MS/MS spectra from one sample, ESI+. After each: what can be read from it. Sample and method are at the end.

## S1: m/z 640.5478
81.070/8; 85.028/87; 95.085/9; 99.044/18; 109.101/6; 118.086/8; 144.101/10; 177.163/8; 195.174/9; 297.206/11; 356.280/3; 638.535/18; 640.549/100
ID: Candidate ion formulas, none certain: C38H74NO6+, score 0.48. Small ions: 118.086 C5H12NO2+, 109.101 C8H13+, 95.085 C7H11+, 85.028 C4H5O2+, 81.070 C6H9+. It comes off at 21.2 min.

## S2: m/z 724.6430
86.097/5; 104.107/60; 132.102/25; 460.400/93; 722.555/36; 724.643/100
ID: Small ions: 132.102 C6H14NO2+, 104.107 C5H14NO+, 86.097 C5H12N+. Commonly read as 104.107 (choline), though other structures fit. It comes off at 21.2 min.

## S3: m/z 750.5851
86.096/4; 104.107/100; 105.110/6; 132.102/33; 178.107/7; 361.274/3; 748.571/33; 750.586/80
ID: Main product ions: 132.102 C6H14NO2+, 104.107 C5H14NO+. C44H80NO8+; most likely C44H79NO8 as [M+H]+. No structure assigned. Likely class: Glycerolipids. It comes off at 21.3 min.

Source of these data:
Sample origin: Orbicella faveolata
Mass spectrometer: impact II
Preparation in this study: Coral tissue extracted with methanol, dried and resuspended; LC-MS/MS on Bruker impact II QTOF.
Time: Fall
Setting: ECA
Treatment: amoxicillin
Health: healthy (SCTLD absent)
Material: coral tissue extract
Project: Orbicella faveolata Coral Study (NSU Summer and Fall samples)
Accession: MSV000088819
